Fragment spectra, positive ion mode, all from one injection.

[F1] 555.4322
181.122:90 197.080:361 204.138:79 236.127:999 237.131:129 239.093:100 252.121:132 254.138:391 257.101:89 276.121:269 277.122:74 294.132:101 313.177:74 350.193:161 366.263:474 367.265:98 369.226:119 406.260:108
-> Formula candidates: C31H59N2O6+ (84% of fragment height). Observed at 12.2 min.

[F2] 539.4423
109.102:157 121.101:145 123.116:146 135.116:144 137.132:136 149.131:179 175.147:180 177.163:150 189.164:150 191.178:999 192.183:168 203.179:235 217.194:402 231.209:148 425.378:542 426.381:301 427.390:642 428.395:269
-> Tentative composition C36H59O3+. Confidence 0.63. Observed at 15.4 min.
Peak formulas, by exact mass: 109.102: C8H13+; 121.101: C9H13+; 123.116: C9H15+; 135.116: C10H15+; 137.132: C10H17+; 149.131: C11H17+; 175.147: C13H19+; 177.163: C13H21+; 189.164: C14H21+; 191.178: C14H23+; 203.179: C15H23+; 217.194: C16H25+; 231.209: C17H27+; 425.378: C30H49O+; 427.390: C30H51O+

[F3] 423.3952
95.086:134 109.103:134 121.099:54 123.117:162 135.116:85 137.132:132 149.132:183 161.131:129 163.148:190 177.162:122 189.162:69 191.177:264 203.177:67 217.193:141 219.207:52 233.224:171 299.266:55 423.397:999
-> Tentative composition C31H51+. This scan alone may not settle the call. Confidence 0.79. Observed at 11.4 min.
Peak formulas, by exact mass: 95.086: C7H11+; 109.103: C8H13+; 121.099: C9H13+; 123.117: C9H15+; 135.116: C10H15+; 137.132: C10H17+; 149.132: C11H17+; 161.131: C12H17+; 163.148: C12H19+; 177.162: C13H21+; 189.162: C14H21+; 191.177: C14H23+; 203.177: C15H23+; 217.193: C16H25+; 233.224: C17H29+; 423.397: precursor

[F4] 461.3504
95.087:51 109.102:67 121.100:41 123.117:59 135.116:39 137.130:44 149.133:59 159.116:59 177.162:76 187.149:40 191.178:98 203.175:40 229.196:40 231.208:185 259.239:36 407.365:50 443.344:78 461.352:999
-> By mass alone: 149.133 C11H17+, 123.117 C9H15+, 109.102 C8H13+. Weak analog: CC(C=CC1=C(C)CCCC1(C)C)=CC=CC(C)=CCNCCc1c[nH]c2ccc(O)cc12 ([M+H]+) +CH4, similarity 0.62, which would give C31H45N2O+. Observed at 13.3 min.

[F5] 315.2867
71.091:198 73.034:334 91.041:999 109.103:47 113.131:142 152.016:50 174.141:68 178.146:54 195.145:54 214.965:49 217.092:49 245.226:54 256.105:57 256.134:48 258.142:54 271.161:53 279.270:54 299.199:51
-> Tentative composition C19H39O3+. This scan alone may not settle the call. Some main peaks are unassigned, so the spectrum may be mixed. Observed at 12.2 min.

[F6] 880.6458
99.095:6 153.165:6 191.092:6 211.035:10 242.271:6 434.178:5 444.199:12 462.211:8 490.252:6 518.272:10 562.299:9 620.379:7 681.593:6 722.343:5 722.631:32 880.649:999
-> Likely the lipid HexCer 42:2;O5 (C48H91NO11, [M+Na]+). This ion alone may not settle the call. Confidence 0.81. Observed at 14.1 min.
Peak formulas, by exact mass: 153.165: C11H21+; 191.092: C8H15O5+; 880.649: precursor

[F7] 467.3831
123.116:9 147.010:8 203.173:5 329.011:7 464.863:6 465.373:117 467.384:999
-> Tentative composition C32H51O2+. This scan alone may not settle the call. Observed at 13.8 min.

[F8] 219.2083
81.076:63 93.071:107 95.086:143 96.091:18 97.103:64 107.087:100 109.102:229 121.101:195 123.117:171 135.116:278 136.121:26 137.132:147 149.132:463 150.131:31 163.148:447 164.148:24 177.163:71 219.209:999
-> Ion formula C16H27+; adduct and structure open. This scan alone may not settle the call. Confidence 0.97. Observed at 15.4 min.
Peak formulas, by exact mass: 93.071: C7H9+; 95.086: C7H11+; 97.103: C7H13+; 107.087: C8H11+; 109.102: C8H13+; 121.101: C9H13+; 123.117: C9H15+; 135.116: C10H15+; 137.132: C10H17+; 149.132: C11H17+; 163.148: C12H19+; 177.163: C13H21+; 219.209: precursor

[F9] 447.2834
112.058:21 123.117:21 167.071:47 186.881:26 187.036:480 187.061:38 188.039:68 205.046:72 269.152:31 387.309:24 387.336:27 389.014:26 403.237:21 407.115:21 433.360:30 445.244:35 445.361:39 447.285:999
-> Likely formula C28H40O3 ([M+Na]+, ion C28H40NaO3+). This scan alone may not settle the call. Confidence 0.85. Observed at 12.2 min.
Peak formulas, by exact mass: 123.117: C9H15+; 167.071: C9H11O3+; 187.036: C9H8NaO3+; 447.285: precursor

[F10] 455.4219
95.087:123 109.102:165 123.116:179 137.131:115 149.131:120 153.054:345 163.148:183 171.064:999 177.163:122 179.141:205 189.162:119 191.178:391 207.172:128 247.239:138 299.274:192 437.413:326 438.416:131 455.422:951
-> Tentative composition C32H55O+. Confidence 0.63. Observed at 12.4 min.
Peak formulas, by exact mass: 95.087: C7H11+; 109.102: C8H13+; 123.116: C9H15+; 137.131: C10H17+; 149.131: C11H17+; 163.148: C12H19+; 177.163: C13H21+; 179.141: C12H19O+; 189.162: C14H21+; 191.178: C14H23+; 207.172: C14H23O+; 247.239: C18H31+; 299.274: C22H35+; 437.413: C32H53+; 455.422: precursor

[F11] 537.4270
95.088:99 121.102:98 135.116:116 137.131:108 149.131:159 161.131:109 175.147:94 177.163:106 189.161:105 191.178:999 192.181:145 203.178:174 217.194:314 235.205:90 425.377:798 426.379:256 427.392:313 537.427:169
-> By mass alone: 121.102 C9H13+. Formula candidates: C31H57N2O5+ (92% of fragment height). Observed at 15.4 min.

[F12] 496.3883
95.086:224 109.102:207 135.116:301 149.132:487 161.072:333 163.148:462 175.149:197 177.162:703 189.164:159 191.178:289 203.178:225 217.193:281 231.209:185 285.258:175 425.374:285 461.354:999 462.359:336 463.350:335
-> Precursor loses H2O + NH3 to 461.354. By mass alone: 109.102 C8H13+, 95.086 C7H11+. Formula candidates: C31H50N3O2+ (100% of fragment height). Observed at 11.9 min.

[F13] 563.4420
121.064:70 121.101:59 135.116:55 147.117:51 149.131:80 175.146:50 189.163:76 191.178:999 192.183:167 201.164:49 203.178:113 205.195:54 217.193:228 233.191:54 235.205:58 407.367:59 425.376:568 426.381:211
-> Formula candidates: C38H59O3+ (94% of fragment height). Observed at 15.3 min.

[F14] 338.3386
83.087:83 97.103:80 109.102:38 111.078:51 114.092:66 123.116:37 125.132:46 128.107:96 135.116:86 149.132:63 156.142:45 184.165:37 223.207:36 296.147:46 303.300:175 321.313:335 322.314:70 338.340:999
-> A weak lead: FA 22:1 amide, C22H43NO, [M+H]+. Confidence 0.58. Observed at 12.4 min.
Peak formulas, by exact mass: 83.087: C6H11+; 97.103: C7H13+; 109.102: C8H13+; 111.078: C7H11O+; 114.092: C6H12NO+; 123.116: C9H15+; 125.132: C9H17+; 128.107: C7H14NO+; 135.116: C10H15+; 149.132: C11H17+; 223.207: C15H27O+; 321.313: C22H41O+; 322.314: C21H40NO+; 338.340: precursor

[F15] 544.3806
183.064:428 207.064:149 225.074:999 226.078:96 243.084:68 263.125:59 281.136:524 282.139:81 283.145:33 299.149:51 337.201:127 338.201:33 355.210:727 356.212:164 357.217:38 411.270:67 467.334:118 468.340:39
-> Tentative composition C29H54NO8+. Confidence 0.57. Observed at 11.3 min.
Peak formulas, by exact mass: 183.064: C9H11O4+; 207.064: C11H11O4+; 225.074: C11H13O5+; 243.084: C11H15O6+; 263.125: C15H19O4+; 281.136: C15H21O5+; 299.149: C15H23O6+; 355.210: C19H31O6+; 411.270: C23H39O6+; 467.334: C27H47O6+

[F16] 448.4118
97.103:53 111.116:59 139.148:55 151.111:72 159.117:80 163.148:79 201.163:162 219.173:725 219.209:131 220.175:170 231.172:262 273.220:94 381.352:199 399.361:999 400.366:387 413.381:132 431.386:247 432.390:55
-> Tentative composition C29H54NO2+. Confidence 0.57. Observed at 13.4 min.
Peak formulas, by exact mass: 111.116: C8H15+; 139.148: C10H19+; 151.111: C10H15O+; 159.117: C12H15+; 163.148: C12H19+; 201.163: C15H21+; 219.173: C15H23O+; 219.209: C16H27+; 231.172: C16H23O+; 381.352: C28H45+; 399.361: C28H47O+; 413.381: C29H49O+; 431.386: C29H51O2+

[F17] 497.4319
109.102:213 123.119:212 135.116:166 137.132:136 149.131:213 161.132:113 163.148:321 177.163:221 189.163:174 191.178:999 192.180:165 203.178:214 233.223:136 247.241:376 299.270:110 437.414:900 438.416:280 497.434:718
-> Tentative composition C34H57O2+. Confidence 0.61. Observed at 15.4 min.
Peak formulas, by exact mass: 109.102: C8H13+; 135.116: C10H15+; 137.132: C10H17+; 149.131: C11H17+; 161.132: C12H17+; 163.148: C12H19+; 177.163: C13H21+; 189.163: C14H21+; 191.178: C14H23+; 203.178: C15H23+; 233.223: C17H29+; 247.241: C18H31+; 299.270: C22H35+; 437.414: C32H53+; 497.434: precursor
Candidates for C34H56O2 [M+H]+, with the chance of each: C=C(CCC(C)C1CCC2(C)C3CCC4C(C)(C)C(OC(C)=O)CCC45C(C)C35CCC12C)C(C)C, p=0.06; C=CCOC1CCC2(C)C(CCC3(C)C2CCC2C4C(C(=C)C)CCC4(CCO)CCC23C)C1(C)C, p=0.04; C=C(C)C(CC)CCC(C)C1CCC2(C)C3CCC4C(C)(C)C(OC(C)=O)CCC45CC35CCC12C, p=0.03; none of these, p=0.87

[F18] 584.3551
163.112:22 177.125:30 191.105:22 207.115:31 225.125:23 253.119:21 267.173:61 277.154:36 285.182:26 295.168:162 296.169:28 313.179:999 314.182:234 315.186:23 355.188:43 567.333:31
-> Formula candidates: C29H50N3O9+ (100% of fragment height); C27H55NO10P+ (100% of fragment height); C32H51NNaO7+ (100% of fragment height). Observed at 9.6 min.

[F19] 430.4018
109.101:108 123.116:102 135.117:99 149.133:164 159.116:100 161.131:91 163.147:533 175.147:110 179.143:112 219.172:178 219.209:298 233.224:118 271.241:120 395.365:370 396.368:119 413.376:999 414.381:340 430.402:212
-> Tentative composition C29H52NO+. This ion alone may not settle the call. Confidence 0.56. Observed at 15.5 min.
Peak formulas, by exact mass: 109.101: C8H13+; 123.116: C9H15+; 135.117: C10H15+; 149.133: C11H17+; 159.116: C12H15+; 161.131: C12H17+; 163.147: C12H19+; 175.147: C13H19+; 179.143: C12H19O+; 219.172: C15H23O+; 219.209: C16H27+; 233.224: C17H29+; 271.241: C20H31+; 395.365: C29H47+; 413.376: C29H49O+; 430.402: precursor

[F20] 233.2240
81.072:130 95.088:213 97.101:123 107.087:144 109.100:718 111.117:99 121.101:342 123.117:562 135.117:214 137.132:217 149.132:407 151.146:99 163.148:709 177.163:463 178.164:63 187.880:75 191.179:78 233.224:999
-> Tentative composition C17H29+. Confidence 0.85. Observed at 15.5 min.
Peak formulas, by exact mass: 97.101: C7H13+; 107.087: C8H11+; 109.100: C8H13+; 111.117: C8H15+; 121.101: C9H13+; 123.117: C9H15+; 135.117: C10H15+; 137.132: C10H17+; 149.132: C11H17+; 151.146: C11H19+; 163.148: C12H19+; 177.163: C13H21+; 191.179: C14H23+; 233.224: precursor

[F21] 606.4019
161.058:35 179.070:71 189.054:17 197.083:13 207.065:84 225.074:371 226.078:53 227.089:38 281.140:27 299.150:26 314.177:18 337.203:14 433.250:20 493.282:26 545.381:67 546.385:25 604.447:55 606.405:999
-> Formula candidates: C34H56NO8+ (93% of fragment height). Observed at 14.5 min.

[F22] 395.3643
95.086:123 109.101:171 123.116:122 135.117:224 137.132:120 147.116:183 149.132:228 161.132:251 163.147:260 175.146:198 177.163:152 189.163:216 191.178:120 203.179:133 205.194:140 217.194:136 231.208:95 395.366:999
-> Tentative composition C29H47+. Confidence 0.77. Observed at 15.4 min.
Peak formulas, by exact mass: 95.086: C7H11+; 109.101: C8H13+; 123.116: C9H15+; 135.117: C10H15+; 137.132: C10H17+; 147.116: C11H15+; 149.132: C11H17+; 161.132: C12H17+; 163.147: C12H19+; 175.146: C13H19+; 177.163: C13H21+; 189.163: C14H21+; 191.178: C14H23+; 203.179: C15H23+; 205.194: C15H25+; 217.194: C16H25+; 231.208: C17H27+; 395.366: precursor

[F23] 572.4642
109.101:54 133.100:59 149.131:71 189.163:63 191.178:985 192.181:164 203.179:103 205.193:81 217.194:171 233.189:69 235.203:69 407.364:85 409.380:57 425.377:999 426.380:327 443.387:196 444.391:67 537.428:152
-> Likely formula C36H58O4 ([M+NH4]+, ion C36H62NO4+). Confidence 0.76. Observed at 15.5 min.
Peak formulas, by exact mass: 109.101: C8H13+; 133.100: C10H13+; 149.131: C11H17+; 189.163: C14H21+; 191.178: C14H23+; 203.179: C15H23+; 205.193: C15H25+; 217.194: C16H25+; 233.189: C16H25O+; 235.203: C16H27O+; 407.364: C30H47+; 409.380: C30H49+; 425.377: C30H49O+; 443.387: C30H51O2+; 537.428: C36H57O3+
Candidates for C36H58O4 [M+NH4]+, with the chance of each: CC=CC=CC(=O)OC1CCC2(C)C(CCC3(C)C2CC(O)C2C(C4(C)CCCC(C)(C)O4)CCC23C)C1(C)C, p=0.16; none of these, p=0.84

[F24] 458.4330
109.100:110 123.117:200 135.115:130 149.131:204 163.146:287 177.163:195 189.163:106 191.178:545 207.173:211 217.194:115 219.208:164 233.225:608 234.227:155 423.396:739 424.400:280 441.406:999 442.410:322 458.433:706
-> Tentative composition C31H56NO+. This scan alone may not settle the call. Confidence 0.89. Observed at 11.3 min.
Peak formulas, by exact mass: 109.100: C8H13+; 123.117: C9H15+; 135.115: C10H15+; 149.131: C11H17+; 177.163: C13H21+; 189.163: C14H21+; 191.178: C14H23+; 207.173: C14H23O+; 217.194: C16H25+; 219.208: C16H27+; 233.225: C17H29+; 423.396: C31H51+; 441.406: C31H53O+; 458.433: precursor

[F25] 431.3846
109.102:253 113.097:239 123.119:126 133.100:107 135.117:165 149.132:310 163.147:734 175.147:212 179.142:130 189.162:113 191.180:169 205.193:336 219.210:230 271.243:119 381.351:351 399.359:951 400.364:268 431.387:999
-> Tentative composition C29H51O2+. Confidence 0.63. Observed at 13.4 min.
Peak formulas, by exact mass: 109.102: C8H13+; 113.097: C7H13O+; 133.100: C10H13+; 135.117: C10H15+; 149.132: C11H17+; 163.147: C12H19+; 175.147: C13H19+; 179.142: C12H19O+; 189.162: C14H21+; 191.180: C14H23+; 205.193: C15H25+; 219.210: C16H27+; 271.243: C20H31+; 381.351: C28H45+; 399.359: C28H47O+; 431.387: precursor

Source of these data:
Source given for the study: eudicotyledons
Mass spectrometer: Maxis II q-TOF
Preparation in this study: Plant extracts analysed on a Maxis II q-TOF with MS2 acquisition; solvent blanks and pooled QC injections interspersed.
Sample metadata: material: main branch
Project: Various plant parts
Keywords: Euphorbia, LC-MS
